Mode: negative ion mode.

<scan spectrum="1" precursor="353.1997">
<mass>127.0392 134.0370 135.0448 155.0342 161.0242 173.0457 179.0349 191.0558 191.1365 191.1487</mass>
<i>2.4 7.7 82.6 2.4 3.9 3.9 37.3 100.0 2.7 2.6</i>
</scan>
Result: Candidate ion formulas, none certain: C16H33O6S- (89% of fragment height). The spectrum may be mixed. Retention time: 1.6 min. Energy setting: 30.

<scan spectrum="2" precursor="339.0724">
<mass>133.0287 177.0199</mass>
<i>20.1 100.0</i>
<ion>"C8H5O2-" "C9H5O4- (C6H10O5 lost)"</ion>
</scan>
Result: Tentatively Esculin, O=c1ccc2cc(OC3OC(CO)C(O)C(O)C3O)c(O)cc2o1 or a related isomer (C15H16O9, [M-H]-). Class: Coumarins and derivatives. (p = 0.52) The spectrum may be mixed. Retention time: 2.0 min. Energy setting: 30.
Chance of each structure for C15H16O9 [M-H]-: Esculin, O=c1ccc2cc(OC3OC(CO)C(O)C(O)C3O)c(O)cc2o1 0.52; Cichoriin, O=c1ccc2cc(O)c(OC3OC(CO)C(O)C(O)C3O)cc2o1 0.06; Daphnin, O=c1ccc2ccc(OC3OC(CO)C(O)C(O)C3O)c(O)c2o1 0.04; something else 0.38

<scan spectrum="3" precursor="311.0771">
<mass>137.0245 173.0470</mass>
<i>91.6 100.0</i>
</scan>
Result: Best ion formula, uncertain: C14H15O8-. This scan alone may not settle the call. Retention time: 1.7 min. Energy setting: 30.

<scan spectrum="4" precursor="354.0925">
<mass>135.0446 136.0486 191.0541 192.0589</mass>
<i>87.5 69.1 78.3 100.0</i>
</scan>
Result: Composition C16H17O9-; not identified further. What was isolated is the M+1 isotope of that ion. Retention time: 2.1 min. Energy setting: 30.

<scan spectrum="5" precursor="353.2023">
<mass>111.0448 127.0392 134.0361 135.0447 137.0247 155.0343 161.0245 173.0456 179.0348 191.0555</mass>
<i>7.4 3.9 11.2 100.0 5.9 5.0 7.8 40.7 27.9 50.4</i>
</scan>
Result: Candidate ion formulas, none certain: C16H33O6S- (92% of fragment height). The spectrum may be mixed. Retention time: 2.2 min. Energy setting: 30.

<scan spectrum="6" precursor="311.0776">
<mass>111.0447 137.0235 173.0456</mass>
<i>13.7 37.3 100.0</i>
<ion>"C6H7O2-" "C7H5O3- (C7H10O5 lost)" "C7H9O5- (C7H6O3 lost)"</ion>
</scan>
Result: Composition C14H15O8-; not identified further. Class: Organooxygen compounds. (p = 1.00). Retention time: 1.9 min. Energy setting: 30.

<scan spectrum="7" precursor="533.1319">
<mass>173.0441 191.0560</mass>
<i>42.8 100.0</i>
<ion>"" "C7H11O6-"</ion>
</scan>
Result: Ion C25H25O13-, likely [M-H]- of C25H26O13; structure open. (p = 0.97). Retention time: 2.2 min. Energy setting: 30.
Chance of each structure for C25H26O13 [M-H]-: COc1cc(C(=O)OC2CC(O)(C(=O)O)CC(O)C2OC(=O)C=Cc2ccc(O)c(O)c2)cc(OC)c1O 0.08; COc1cc(C(=O)OC2CC(O)(C(=O)O)CC(OC(=O)C=Cc3ccc(O)c(O)c3)C2O)cc(OC)c1O 0.04; something else 0.88

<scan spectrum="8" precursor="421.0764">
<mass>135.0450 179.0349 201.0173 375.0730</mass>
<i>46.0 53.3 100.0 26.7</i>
<ion>"C8H7O2-" "C9H7O4-" "C9H6NaO4-" ""</ion>
</scan>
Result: Best ion formula, uncertain: C17H18NaO11-. This ion alone may not settle the call. (p = 0.76). Retention time: 2.2 min. Energy setting: 30.

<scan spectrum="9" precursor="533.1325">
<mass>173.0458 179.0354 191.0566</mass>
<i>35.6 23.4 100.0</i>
<ion>"C7H9O5-" "C9H7O4-" "C7H11O6-"</ion>
</scan>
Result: Ion C25H25O13-, likely [M-H]- of C25H26O13; structure open. Class: Organooxygen compounds. (p = 0.99). Retention time: 1.9 min. Energy setting: 30.

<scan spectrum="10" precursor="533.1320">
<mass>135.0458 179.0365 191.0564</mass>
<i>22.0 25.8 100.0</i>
<ion>"C8H7O2-" "" "C7H11O6-"</ion>
</scan>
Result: Ion C25H25O13-, likely [M-H]- of C25H26O13; structure open. Class: Organooxygen compounds. (p = 0.99). Retention time: 1.7 min. Energy setting: 30.

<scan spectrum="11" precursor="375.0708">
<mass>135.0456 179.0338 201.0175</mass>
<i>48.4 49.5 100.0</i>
<ion>"C8H7O2-" "" "C9H6NaO4- (C7H10O5 lost)"</ion>
</scan>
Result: Likely Chlorogenic Acid, O=C(C=Cc1ccc(O)c(O)c1)OC1CC(O)(C(=O)O)CC(O)C1O or a close isomer (C16H18O9, [M+Na-2H]-). Class: Cinnamic acids and derivatives. This ion alone may not settle the call. (p = 0.77). Retention time: 1.8 min. Energy setting: 30.

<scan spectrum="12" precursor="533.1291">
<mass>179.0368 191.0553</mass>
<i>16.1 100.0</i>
<ion>"" "C7H11O6-"</ion>
</scan>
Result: Ion C25H25O13-, likely [M-H]- of C25H26O13; structure open. Class: Organooxygen compounds. (p = 0.99). Retention time: 1.8 min. Energy setting: 30.

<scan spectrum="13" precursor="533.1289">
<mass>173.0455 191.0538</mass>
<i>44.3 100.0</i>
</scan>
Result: Composition C25H25O13-; not identified further. This scan alone may not settle the call. Some main peaks are unassigned, so the spectrum may be mixed. Retention time: 2.2 min. Energy setting: 30.

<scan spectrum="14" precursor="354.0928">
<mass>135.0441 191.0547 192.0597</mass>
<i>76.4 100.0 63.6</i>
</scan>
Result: Composition C16H17O9-; not identified further. What was isolated is the M+1 isotope of that ion. Retention time: 1.8 min. Energy setting: 30.

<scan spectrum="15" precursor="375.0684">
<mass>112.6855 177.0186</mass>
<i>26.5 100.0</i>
<ion>"" "C9H5O4- (C7H11NaO5 lost)"</ion>
</scan>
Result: Tentatively Cryptochlorogenic acid, O=C(C=Cc1ccc(O)c(O)c1)OC1C(O)CC(O)(C(=O)O)CC1O or a related isomer (C16H18O9, [M+Na-2H]-). This ion alone may not settle the call. (p = 0.56). Retention time: 2.1 min. Energy setting: 30.

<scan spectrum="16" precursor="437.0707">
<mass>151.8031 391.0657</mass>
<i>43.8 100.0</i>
<ion>"" "C16H16NaO10- (CH2O2 lost)"</ion>
</scan>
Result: Composition C17H18NaO12-; not identified further. This ion alone may not settle the call. (p = 0.93). Retention time: 2.1 min. Energy setting: 30.

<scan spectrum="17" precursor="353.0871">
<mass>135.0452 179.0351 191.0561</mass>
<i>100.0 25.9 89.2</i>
<ion>"C8H7O2- (piece *C=Cc1ccc(O)c(O)c1)" "C9H7O4- caffeate" "C7H11O6- quinate"</ion>
</scan>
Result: [M-H]- of C16H18O9, probably Chlorogenic Acid, O=C(C=Cc1ccc(O)c(O)c1)OC1CC(O)(C(=O)O)CC(O)C1O. Class: Cinnamic acids and derivatives. (p = 0.86). Retention time: 2.0 min. Energy setting: 30.
Chance of each structure for C16H18O9 [M-H]-: Chlorogenic Acid, O=C(C=Cc1ccc(O)c(O)c1)OC1CC(O)(C(=O)O)CC(O)C1O 0.86; Cryptochlorogenic acid, O=C(C=Cc1ccc(O)c(O)c1)OC1C(O)CC(O)(C(=O)O)CC1O 0.04; something else 0.10

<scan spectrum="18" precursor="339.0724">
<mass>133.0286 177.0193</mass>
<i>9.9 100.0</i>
<ion>"C8H5O2-" "C9H5O4- (C6H10O5 lost)"</ion>
</scan>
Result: Tentatively Esculin, O=c1ccc2cc(OC3OC(CO)C(O)C(O)C3O)c(O)cc2o1 or a related isomer (C15H16O9, [M-H]-). Class: Coumarins and derivatives. (p = 0.52). Retention time: 2.2 min. Energy setting: 30.
Chance of each structure for C15H16O9 [M-H]-: Esculin, O=c1ccc2cc(OC3OC(CO)C(O)C(O)C3O)c(O)cc2o1 0.52; Cichoriin, O=c1ccc2cc(O)c(OC3OC(CO)C(O)C(O)C3O)cc2o1 0.06; Daphnin, O=c1ccc2ccc(OC3OC(CO)C(O)C(O)C3O)c(O)c2o1 0.04; something else 0.38

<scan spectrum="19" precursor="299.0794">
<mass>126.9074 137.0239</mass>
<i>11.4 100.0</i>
<ion>"" "C7H5O3- (C6H10O5 lost)"</ion>
</scan>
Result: Ion C13H15O8-, likely [M-H]- of C13H16O8; structure open. This scan alone may not settle the call. (p = 0.84). Retention time: 1.7 min. Energy setting: 30.

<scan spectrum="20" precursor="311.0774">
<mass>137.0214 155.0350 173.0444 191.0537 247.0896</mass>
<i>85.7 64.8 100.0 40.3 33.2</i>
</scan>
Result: Composition C14H15O8-; not identified further. This scan alone may not settle the call. Retention time: 2.1 min. Energy setting: 30.

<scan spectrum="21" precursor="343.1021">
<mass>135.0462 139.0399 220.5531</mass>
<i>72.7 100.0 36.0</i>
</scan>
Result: Best ion formula, uncertain: C15H19O9-. This scan alone may not settle the call. Retention time: 2.0 min. Energy setting: 30.

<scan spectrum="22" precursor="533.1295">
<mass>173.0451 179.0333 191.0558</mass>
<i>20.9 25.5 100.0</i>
<ion>"C7H9O5-" "" "C7H11O6-"</ion>
</scan>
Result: Ion C25H25O13-, likely [M-H]- of C25H26O13; structure open. Class: Organooxygen compounds. (p = 0.99). Retention time: 2.0 min. Energy setting: 30.

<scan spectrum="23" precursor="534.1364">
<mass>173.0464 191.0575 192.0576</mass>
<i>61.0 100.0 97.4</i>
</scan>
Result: Composition C25H25O13-; not identified further. What was isolated is the M+1 isotope of that ion. Retention time: 1.9 min. Energy setting: 30.

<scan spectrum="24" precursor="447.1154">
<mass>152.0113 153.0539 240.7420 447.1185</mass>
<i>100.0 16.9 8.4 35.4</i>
<ion>"C7H4O4-•" "" "" "C18H23O13- precursor"</ion>
</scan>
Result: Tentatively O=C(O)c1cc(OC2OC(CO)C(O)C(O)C2OC2OCC(O)(CO)C2O)ccc1O or a related isomer (C18H24O13, [M-H]-). (p = 0.51). Retention time: 1.7 min. Energy setting: 30.
Chance of each structure for C18H24O13 [M-H]-: O=C(O)c1cc(OC2OC(CO)C(O)C(O)C2OC2OCC(O)(CO)C2O)ccc1O 0.28; something else 0.72

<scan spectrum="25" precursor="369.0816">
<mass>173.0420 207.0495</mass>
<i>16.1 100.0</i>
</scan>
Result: Composition C16H17O10-; not identified further. This scan alone may not settle the call. Retention time: 2.0 min. Energy setting: 30.

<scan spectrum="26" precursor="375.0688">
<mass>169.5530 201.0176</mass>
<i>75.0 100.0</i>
<ion>"" "C9H6NaO4- (C7H10O5 lost)"</ion>
</scan>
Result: Tentatively Chlorogenic Acid, O=C(C=Cc1ccc(O)c(O)c1)OC1CC(O)(C(=O)O)CC(O)C1O or a related isomer (C16H18O9, [M+Na-2H]-). This ion alone may not settle the call. (p = 0.58). Retention time: 1.9 min. Energy setting: 30.

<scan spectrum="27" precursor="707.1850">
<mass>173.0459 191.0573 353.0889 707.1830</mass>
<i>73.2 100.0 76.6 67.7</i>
<ion>"C7H9O5-" "" "C16H17O9-" "C32H35O18- precursor"</ion>
</scan>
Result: Composition C32H35O18-; not identified further. Class: Organooxygen compounds. (p = 1.00). Retention time: 2.3 min. Energy setting: 30.

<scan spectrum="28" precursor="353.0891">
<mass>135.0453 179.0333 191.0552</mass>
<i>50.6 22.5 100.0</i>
<ion>"C8H7O2- (piece *C=Cc1ccc(O)c(O)c1)" "" "C7H11O6- quinate"</ion>
</scan>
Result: [M-H]- of C16H18O9, probably Chlorogenic Acid, O=C(C=Cc1ccc(O)c(O)c1)OC1CC(O)(C(=O)O)CC(O)C1O. Class: Cinnamic acids and derivatives. (p = 0.86). Retention time: 1.9 min. Energy setting: 30.
Chance of each structure for C16H18O9 [M-H]-: Chlorogenic Acid, O=C(C=Cc1ccc(O)c(O)c1)OC1CC(O)(C(=O)O)CC(O)C1O 0.86; Cryptochlorogenic acid, O=C(C=Cc1ccc(O)c(O)c1)OC1C(O)CC(O)(C(=O)O)CC1O 0.04; something else 0.10

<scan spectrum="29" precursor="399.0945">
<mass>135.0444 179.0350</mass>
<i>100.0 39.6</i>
<ion>"C8H7O2-" "C9H7O4-"</ion>
</scan>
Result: Best ion formula, uncertain: C17H19O11-. (p = 0.78). Retention time: 2.3 min. Energy setting: 30.

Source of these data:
Organism or sample type: Ipomoea batatas
Mass spectrometer: Shimadzu LCMS-9030
Run details: method: reversed-phase C18, negative mode, Shimadzu LCMS-9030 qTOF; extract: 80% methanol; strain: Blesbok; material: leaves; sample source: leaves Biological Replication; chromatography: Reversed phase; Shim pack Velox C18 (100 x 2.1 mm, 2.7 um)
Title: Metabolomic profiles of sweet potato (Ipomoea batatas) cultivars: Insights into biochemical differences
